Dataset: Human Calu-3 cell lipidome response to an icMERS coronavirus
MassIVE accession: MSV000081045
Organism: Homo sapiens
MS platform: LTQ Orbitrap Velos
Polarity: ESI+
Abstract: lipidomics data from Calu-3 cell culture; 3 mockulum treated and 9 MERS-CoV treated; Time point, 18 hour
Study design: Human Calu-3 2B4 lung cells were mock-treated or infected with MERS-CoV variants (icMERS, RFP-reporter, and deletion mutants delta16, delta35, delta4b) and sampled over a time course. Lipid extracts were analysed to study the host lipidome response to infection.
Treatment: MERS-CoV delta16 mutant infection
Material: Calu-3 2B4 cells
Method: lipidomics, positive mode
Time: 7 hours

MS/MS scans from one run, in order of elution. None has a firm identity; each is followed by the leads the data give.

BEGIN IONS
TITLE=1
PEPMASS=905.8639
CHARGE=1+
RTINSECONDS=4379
606.6425 100
605.6230 57 C41H81O2+
604.6313 52
603.6223 32
578.6230 22 C39H80NO+
888.9167 20
632.6796 17
577.6027 15 C38H77N2O+
631.6126 6 C41H79N2O2+
888.0481 5
END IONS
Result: Ion formula probably C57H113N2O5+. This scan alone may not settle the call.

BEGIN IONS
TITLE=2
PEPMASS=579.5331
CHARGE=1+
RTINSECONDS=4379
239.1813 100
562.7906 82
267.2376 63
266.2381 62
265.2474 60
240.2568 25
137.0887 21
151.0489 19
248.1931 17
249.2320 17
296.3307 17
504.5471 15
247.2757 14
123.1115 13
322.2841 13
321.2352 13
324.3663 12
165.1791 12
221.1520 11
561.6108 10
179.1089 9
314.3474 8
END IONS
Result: Ion formula C37H71O4+; adduct and structure open. This scan alone may not settle the call.

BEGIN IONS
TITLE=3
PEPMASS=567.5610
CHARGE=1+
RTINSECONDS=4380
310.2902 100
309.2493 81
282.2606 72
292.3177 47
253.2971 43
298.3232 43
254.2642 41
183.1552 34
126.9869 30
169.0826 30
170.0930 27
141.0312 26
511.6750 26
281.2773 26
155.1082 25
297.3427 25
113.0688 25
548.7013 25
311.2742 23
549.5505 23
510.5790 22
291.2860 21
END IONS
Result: Ion formula probably C39H71N2+. This scan alone may not settle the call.

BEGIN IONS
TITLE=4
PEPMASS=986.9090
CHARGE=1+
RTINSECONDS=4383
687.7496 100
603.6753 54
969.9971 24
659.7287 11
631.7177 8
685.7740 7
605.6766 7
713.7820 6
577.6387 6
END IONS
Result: Ion formula probably C63H120NO6+. This scan alone may not settle the call.

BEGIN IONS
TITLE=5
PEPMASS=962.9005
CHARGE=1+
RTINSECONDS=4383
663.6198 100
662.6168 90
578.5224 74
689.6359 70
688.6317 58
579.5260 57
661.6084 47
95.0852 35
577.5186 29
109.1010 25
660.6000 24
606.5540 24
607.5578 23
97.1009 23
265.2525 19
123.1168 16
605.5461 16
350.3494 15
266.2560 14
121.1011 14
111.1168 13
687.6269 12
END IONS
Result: Ion formula probably C61H118NO6+. What was isolated is the M+2 isotope of that ion.

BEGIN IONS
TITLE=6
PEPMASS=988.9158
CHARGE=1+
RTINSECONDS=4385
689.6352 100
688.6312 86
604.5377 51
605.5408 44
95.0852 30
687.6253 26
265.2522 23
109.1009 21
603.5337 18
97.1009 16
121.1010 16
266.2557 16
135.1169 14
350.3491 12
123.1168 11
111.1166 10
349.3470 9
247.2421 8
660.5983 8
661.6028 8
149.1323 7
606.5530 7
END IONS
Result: Ion formula probably C63H120NO6+. What was isolated is the M+2 isotope of that ion.

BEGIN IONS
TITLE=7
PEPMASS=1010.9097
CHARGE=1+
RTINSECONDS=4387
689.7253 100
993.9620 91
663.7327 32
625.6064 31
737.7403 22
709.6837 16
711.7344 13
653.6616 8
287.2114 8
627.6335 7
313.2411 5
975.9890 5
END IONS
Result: Ion formula probably C65H120NO6+.

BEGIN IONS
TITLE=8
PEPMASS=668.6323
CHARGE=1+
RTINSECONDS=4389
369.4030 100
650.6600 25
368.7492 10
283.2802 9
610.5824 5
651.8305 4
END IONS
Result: Ion formula C45H82NO2+; adduct and structure open. This scan alone may not settle the call. Some main peaks are unassigned, so the spectrum may be mixed.
